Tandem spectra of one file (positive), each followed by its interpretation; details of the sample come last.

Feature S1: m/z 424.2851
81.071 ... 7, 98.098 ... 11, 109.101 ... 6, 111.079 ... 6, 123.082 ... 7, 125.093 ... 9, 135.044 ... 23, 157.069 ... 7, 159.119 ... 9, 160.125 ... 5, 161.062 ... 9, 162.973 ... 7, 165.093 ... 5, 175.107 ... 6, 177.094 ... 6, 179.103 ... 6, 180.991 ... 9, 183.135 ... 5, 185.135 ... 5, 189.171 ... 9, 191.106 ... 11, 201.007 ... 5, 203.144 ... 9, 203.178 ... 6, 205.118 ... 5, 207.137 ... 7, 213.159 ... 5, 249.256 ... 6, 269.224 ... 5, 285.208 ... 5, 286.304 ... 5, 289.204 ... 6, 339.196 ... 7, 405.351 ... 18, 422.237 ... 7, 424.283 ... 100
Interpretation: Ion formula probably C27H38NO3+. Eluted at 7.5 min.

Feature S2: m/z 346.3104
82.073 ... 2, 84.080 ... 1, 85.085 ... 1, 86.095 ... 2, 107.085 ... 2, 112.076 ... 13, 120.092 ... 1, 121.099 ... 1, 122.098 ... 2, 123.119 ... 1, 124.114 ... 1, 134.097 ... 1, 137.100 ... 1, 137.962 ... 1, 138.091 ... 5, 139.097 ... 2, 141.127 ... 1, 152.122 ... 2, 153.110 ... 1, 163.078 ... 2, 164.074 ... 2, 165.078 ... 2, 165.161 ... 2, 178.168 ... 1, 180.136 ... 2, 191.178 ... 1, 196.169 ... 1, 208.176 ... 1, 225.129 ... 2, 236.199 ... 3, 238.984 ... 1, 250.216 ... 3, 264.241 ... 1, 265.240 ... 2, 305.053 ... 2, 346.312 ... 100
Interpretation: Composition C23H40NO+; not identified further. Eluted at 7.8 min.

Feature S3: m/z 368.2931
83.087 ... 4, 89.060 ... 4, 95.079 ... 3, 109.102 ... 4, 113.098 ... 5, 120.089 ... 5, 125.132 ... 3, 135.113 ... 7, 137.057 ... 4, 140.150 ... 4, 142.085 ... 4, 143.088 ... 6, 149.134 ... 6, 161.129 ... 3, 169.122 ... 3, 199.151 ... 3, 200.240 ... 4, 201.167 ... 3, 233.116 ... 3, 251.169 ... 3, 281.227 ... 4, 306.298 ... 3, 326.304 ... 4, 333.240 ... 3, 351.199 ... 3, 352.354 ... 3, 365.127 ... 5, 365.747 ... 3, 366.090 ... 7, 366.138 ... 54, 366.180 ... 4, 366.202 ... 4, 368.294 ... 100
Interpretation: Composition C23H39NNaO+; not identified further. Another ion of the same compound would help confirm this. Eluted at 7.8 min.

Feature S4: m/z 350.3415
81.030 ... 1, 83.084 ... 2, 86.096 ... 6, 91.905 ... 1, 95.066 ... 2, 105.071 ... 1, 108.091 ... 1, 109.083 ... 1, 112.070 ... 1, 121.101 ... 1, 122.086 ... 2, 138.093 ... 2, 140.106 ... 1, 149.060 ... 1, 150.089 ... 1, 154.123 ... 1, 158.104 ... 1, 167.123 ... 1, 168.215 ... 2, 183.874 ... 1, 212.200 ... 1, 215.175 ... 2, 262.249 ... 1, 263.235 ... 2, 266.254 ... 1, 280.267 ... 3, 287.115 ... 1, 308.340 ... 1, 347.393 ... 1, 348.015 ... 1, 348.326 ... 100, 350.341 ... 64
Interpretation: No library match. Formula candidates: C23H44NO+ (36% of fragment height). Eluted at 8.3 min.

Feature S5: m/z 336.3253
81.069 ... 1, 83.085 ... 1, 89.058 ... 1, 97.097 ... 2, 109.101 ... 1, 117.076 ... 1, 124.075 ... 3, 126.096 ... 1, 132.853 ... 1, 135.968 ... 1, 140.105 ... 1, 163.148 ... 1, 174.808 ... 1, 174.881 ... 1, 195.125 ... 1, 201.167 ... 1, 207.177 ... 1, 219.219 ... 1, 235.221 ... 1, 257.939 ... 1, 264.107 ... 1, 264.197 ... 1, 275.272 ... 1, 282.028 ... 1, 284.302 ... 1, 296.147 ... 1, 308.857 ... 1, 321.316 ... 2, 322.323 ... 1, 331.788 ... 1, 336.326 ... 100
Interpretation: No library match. No formula scored well. Low-mass fragments fit 163.148 C12H19+, 109.101 C8H13+, 83.085 C6H11+. Eluted at 8.4 min.

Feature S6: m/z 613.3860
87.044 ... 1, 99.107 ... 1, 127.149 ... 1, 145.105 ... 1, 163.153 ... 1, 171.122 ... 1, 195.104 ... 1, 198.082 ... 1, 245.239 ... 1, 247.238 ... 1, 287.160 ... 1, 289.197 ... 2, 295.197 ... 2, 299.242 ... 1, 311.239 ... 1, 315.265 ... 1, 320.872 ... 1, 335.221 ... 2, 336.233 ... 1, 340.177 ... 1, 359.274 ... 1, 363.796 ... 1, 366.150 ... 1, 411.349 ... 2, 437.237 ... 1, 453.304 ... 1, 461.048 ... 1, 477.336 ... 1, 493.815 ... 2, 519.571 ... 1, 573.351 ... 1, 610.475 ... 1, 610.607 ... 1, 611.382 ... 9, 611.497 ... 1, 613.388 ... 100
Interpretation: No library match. No formula scored well. Low-mass fragments fit 127.149 C9H19+, 87.044 C4H7O2+. Eluted at 8.6 min.

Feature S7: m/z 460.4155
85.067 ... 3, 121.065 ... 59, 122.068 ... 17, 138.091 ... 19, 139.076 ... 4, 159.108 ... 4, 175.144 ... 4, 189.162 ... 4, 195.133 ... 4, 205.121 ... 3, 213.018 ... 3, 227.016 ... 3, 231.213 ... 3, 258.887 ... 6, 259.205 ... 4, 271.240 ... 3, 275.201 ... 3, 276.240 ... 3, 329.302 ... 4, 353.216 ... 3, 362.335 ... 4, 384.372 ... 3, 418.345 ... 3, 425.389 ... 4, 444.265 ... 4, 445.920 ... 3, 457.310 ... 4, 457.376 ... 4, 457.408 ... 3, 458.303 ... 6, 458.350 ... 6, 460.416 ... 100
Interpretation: Tentatively N-Docosanoyltyramine, CCCCCCCCCCCCCCCCCCCCCC(=O)NCCc1ccc(O)cc1 or a related isomer (C30H53NO2, [M+H]+). Eluted at 8.8 min.
Candidates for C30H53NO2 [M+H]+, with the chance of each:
0.43 N-Docosanoyltyramine, CCCCCCCCCCCCCCCCCCCCCC(=O)NCCc1ccc(O)cc1
0.03 N-[(4-methoxyphenyl)methyl]docosanamide, CCCCCCCCCCCCCCCCCCCCCC(=O)NCc1ccc(OC)cc1
0.54 none of these
Assigned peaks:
121.065 = C8H9O+
138.091 = C8H12NO+
139.076 = C8H11O2+
275.201 = C18H27O2+
460.416 = C30H54NO2+ precursor

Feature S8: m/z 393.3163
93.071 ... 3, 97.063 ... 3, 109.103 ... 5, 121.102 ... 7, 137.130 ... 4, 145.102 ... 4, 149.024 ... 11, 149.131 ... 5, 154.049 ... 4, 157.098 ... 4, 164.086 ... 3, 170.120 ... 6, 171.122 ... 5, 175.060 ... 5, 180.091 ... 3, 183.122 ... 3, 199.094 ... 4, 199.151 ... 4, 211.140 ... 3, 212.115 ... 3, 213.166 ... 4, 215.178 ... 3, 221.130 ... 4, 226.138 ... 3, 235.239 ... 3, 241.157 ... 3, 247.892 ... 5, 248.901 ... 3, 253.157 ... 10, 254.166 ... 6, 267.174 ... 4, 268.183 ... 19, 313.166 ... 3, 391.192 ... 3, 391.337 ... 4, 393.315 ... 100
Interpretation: Ion formula probably C28H41O+. A better scan would help confirm this. Eluted at 9.0 min.

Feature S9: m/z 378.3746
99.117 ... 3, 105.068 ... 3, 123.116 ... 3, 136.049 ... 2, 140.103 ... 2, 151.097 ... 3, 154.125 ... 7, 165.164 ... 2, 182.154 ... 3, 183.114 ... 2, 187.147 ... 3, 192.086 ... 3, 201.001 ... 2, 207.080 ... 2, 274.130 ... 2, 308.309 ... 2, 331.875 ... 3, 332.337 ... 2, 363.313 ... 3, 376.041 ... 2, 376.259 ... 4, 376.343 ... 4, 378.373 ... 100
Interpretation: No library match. No formula scored well. Low-mass fragments fit 165.164 C12H21+, 151.097 C6H15O4+, 99.117 C7H15+. Eluted at 9.0 min.

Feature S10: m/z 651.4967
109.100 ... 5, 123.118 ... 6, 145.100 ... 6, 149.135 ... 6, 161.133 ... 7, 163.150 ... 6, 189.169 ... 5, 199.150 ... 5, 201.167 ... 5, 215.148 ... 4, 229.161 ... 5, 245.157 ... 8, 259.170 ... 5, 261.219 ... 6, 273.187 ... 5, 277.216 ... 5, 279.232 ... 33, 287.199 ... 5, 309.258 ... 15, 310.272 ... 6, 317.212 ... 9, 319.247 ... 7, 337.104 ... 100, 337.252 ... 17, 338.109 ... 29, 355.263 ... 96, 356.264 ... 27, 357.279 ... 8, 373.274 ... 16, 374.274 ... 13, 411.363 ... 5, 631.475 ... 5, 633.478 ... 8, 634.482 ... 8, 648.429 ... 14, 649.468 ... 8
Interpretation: Ion formula probably C42H67O5+. Eluted at 9.0 min.

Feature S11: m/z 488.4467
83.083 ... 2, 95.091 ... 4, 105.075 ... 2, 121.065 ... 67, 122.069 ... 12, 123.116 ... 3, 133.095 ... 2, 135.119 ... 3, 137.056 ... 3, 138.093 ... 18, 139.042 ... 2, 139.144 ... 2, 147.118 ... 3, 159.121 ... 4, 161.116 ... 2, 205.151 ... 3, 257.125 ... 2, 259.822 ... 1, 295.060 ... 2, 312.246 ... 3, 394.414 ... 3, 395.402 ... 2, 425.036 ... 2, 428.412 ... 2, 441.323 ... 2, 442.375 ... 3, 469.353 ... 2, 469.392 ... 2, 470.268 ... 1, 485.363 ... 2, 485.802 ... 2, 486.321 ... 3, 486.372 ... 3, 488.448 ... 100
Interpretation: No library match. Formula candidates: C32H58NO2+ (26% of fragment height). Low-mass fragments fit 121.065 C8H9O+. Eluted at 9.3 min.

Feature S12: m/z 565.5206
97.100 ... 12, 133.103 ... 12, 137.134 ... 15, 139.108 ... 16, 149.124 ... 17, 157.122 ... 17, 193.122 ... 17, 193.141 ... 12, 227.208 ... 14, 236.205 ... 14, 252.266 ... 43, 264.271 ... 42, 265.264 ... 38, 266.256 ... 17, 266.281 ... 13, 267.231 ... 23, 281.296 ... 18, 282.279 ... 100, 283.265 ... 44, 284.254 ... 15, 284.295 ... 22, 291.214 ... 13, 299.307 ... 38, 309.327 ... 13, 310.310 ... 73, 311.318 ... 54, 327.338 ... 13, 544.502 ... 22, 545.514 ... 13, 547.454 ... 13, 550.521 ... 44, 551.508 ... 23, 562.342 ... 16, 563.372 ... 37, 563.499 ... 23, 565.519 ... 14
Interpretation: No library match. No formula scored well. Losses from the precursor: HF to 545.514. Low-mass fragments fit 157.122 C9H17O2+. Eluted at 9.5 min.

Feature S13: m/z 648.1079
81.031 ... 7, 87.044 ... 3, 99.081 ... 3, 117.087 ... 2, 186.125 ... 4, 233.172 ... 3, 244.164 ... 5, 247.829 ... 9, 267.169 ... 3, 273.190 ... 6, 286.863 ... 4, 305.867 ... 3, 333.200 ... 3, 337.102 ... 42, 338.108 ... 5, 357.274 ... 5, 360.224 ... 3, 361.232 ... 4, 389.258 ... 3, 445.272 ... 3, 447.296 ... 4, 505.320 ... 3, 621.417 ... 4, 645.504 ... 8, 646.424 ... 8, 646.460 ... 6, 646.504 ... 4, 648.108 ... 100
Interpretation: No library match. No formula scored well. Low-mass fragments fit 99.081 C6H11O+, 87.044 C4H7O2+. Eluted at 9.8 min.

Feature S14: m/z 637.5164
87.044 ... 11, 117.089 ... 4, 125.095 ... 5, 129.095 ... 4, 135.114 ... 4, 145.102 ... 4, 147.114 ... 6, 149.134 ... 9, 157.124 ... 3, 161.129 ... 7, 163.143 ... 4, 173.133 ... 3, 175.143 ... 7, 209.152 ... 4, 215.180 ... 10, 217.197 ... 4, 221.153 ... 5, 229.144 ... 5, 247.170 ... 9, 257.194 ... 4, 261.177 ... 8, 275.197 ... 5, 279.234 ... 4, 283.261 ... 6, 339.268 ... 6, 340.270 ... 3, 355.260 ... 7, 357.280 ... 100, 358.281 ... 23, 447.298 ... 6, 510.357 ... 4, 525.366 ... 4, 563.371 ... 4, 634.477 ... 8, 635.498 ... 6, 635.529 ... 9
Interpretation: Ion formula probably C40H70NaO4+. Eluted at 9.8 min.
Assigned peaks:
87.044 = C4H7O2+
215.180 = C16H23+
229.144 = C12H21O4+
247.170 = C16H23O2+
339.268 = C24H35O+
355.260 = C22H36NaO2+
357.280 = C24H37O2+

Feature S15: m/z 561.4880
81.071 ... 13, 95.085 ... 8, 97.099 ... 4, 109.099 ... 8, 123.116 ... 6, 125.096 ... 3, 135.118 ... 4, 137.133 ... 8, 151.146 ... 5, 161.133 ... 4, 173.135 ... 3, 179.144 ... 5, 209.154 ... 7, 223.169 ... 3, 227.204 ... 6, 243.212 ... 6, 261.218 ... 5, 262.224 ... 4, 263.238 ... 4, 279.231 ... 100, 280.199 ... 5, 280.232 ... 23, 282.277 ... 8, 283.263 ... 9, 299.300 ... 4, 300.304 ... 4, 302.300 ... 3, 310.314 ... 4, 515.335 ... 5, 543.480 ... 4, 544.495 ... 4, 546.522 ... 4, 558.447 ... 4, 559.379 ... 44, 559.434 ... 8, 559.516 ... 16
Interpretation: Composition C36H65O4+; not identified further. A better scan would help confirm this. Eluted at 9.8 min.
Assigned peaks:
81.071 = C6H9+
95.085 = C7H11+
137.133 = C10H17+
161.133 = C12H17+
179.144 = C12H19O+
209.154 = C13H21O2+
263.238 = C18H31O+
279.231 = C18H31O2+
283.263 = C18H35O2+

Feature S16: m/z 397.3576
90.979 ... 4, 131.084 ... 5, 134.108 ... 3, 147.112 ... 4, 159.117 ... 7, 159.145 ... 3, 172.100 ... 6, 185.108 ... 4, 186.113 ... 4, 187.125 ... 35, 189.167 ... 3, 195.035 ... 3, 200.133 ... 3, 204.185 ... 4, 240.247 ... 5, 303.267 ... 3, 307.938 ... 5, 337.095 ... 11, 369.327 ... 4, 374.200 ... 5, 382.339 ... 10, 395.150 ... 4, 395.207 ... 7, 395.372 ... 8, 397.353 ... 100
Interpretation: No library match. No formula scored well. Losses from the precursor: C2H4 to 369.327. Low-mass fragments fit 159.117 C12H15+. Eluted at 10.0 min.

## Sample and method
Sample origin: Homo sapiens
Instrument: maXis
Study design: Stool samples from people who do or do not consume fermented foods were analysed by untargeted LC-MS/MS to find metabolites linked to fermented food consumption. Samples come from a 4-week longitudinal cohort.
This injection: material: feces
Data set: Danone fermentation study
